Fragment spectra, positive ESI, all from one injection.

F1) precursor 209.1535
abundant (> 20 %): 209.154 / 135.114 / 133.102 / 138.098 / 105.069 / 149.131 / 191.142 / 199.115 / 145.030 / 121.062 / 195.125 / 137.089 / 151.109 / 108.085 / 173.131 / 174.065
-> Mass differences fit H2O to 191.142, 2 H2O to 173.131, C2H4O2 to 149.131. Peaks explained: 191.142 C13H19O+, 149.131 C11H17+, 133.102 C10H13+, 105.069 C8H9+. Ion formula probably C13H21O2+. RT = 184 s

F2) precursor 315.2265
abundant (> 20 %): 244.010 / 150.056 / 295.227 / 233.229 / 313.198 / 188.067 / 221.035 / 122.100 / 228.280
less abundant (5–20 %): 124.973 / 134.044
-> Ion formula probably C14H32N2NaO4+. Another ion of the same compound would help confirm this. Much of the strong signal is not assigned to this ion. RT = 73 s

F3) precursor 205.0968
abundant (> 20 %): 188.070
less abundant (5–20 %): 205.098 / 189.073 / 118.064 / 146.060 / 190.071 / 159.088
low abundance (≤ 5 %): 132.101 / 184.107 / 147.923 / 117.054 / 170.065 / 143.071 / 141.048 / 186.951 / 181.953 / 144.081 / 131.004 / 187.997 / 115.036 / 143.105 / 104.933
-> Mass differences fit NH3 to 188.070. Fragments: 188.070 C11H10NO2+, 118.064 C8H8N+. Ion C11H13N2O2+, likely [M+H]+ of C11H12N2O2; structure open. RT = 41 s.
Ranked candidates for C11H12N2O2 [M+H]+: 0.31 2-(1H-indol-3-ylmethylamino)acetic acid, O=C(O)CNCc1c[nH]c2ccccc12 | 0.69 something else

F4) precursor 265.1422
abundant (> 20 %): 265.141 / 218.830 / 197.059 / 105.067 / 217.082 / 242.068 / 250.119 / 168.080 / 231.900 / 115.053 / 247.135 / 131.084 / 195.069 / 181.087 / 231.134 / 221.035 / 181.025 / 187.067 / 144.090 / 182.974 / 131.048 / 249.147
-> Ion formula probably C15H21O4+. A better scan would help confirm this. Much of the strong signal is not assigned to this ion. RT = 151 s

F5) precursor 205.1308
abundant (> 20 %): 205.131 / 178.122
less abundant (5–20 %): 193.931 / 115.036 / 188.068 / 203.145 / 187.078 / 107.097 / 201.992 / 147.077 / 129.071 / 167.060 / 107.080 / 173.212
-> Ion formula C10H18N2NaO+; adduct and structure open. Another ion of the same compound would help confirm this. Much of the strong signal is not assigned to this ion. RT = 200 s

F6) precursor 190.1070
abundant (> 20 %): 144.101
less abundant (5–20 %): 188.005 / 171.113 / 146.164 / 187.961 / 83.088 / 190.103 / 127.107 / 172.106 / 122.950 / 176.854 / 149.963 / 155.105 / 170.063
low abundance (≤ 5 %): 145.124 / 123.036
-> Mass differences fit CH2O2 to 144.101. Ion formula probably C8H16NO4+. Much of the strong signal is not assigned to this ion. RT = 126 s

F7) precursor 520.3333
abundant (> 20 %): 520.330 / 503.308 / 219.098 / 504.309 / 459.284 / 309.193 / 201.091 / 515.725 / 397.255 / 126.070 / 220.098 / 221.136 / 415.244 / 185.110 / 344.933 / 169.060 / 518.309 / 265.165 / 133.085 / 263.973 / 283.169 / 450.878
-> Mass differences fit NH3 to 503.308. Ion formula probably C22H50NO12+. Another ion of the same compound would help confirm this. RT = 167 s

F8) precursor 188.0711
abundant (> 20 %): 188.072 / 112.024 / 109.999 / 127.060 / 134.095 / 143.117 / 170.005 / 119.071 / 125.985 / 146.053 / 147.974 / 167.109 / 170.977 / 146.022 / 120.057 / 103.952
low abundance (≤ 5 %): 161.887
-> Ion formula probably C11H10NO2+. A better scan would help confirm this. Much of the strong signal is not assigned to this ion. RT = 40 s

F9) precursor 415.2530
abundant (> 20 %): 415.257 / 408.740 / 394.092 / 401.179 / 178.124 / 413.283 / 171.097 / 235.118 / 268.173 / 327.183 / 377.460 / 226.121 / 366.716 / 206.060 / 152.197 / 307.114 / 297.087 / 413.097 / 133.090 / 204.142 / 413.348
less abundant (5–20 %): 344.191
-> Ion formula probably C18H39O10+. A better scan would help confirm this. Much of the strong signal is not assigned to this ion. RT = 157 s

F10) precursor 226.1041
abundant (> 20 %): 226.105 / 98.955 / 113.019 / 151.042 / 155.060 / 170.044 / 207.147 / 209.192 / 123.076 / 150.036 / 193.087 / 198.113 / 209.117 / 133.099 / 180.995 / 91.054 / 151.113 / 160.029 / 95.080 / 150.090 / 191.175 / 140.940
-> Ion formula probably C9H17NNaO4+. Another ion of the same compound would help confirm this. Much of the strong signal is not assigned to this ion. RT = 160 s

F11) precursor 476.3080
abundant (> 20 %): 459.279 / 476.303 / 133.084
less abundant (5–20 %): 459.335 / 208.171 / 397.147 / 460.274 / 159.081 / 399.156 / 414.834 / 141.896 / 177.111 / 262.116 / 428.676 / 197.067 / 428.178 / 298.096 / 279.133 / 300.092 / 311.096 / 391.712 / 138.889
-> Mass differences fit NH3 to 459.279. Ion formula probably C20H46NO11+. Another ion of the same compound would help confirm this. RT = 164 s

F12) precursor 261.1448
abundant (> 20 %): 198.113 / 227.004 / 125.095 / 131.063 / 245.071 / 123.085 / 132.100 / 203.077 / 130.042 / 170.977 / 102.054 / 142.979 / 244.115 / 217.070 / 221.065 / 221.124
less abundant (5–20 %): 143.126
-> Ion formula probably C11H21N2O5+. A better scan would help confirm this. RT = 73 s

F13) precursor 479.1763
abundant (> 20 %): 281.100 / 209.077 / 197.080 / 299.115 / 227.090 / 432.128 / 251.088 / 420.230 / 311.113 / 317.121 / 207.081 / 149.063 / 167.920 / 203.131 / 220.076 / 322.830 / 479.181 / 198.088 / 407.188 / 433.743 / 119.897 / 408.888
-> Mass differences fit C6H10O5 to 317.121, C6H12O6 to 299.115. Tentatively Kelampayoside A, COc1cc(OC2OC(COC3OCC(O)(CO)C3O)C(O)C(O)C2O)cc(OC)c1OC or a related isomer (C20H30O13, [M+H]+). A better scan would help confirm this. RT = 134 s.
Ranked candidates for C20H30O13 [M+H]+: 0.16 Kelampayoside A, COc1cc(OC2OC(COC3OCC(O)(CO)C3O)C(O)C(O)C2O)cc(OC)c1OC | 0.06 COc1cc(OC2OC(COC3OCC(O)C(O)C3O)C(O)C(O)C2O)cc(OC)c1OC | 0.78 something else

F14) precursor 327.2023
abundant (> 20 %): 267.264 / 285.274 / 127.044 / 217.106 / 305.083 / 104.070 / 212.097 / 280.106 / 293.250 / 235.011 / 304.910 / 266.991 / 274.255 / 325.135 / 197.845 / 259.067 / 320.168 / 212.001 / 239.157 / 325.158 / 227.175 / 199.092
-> Ion formula probably C14H31O8+. A better scan would help confirm this. Much of the strong signal is not assigned to this ion. RT = 138 s

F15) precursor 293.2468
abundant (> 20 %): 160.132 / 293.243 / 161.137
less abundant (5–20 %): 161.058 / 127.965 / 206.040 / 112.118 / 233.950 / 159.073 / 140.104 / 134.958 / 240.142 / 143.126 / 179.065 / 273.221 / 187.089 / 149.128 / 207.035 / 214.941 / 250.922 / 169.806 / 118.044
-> Peaks explained: 160.132 C8H18NO2+, 149.128 C6H17N2O2+. [M+H]+ of C14H32N2O4; best candidate, uncertain: Edetol, CC(O)CN(CCN(CC(C)O)CC(C)O)CC(C)O. Much of the strong signal is not assigned to this ion. RT = 73 s

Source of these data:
Source: Homo sapiens
Mass spectrometer: maXis
Sample metadata: method: electrospray ionization (positive), C18 reverse phase, maXis Impact; clinical group: healthy; extract: ethanol-water (1:1); material: skin swab
Data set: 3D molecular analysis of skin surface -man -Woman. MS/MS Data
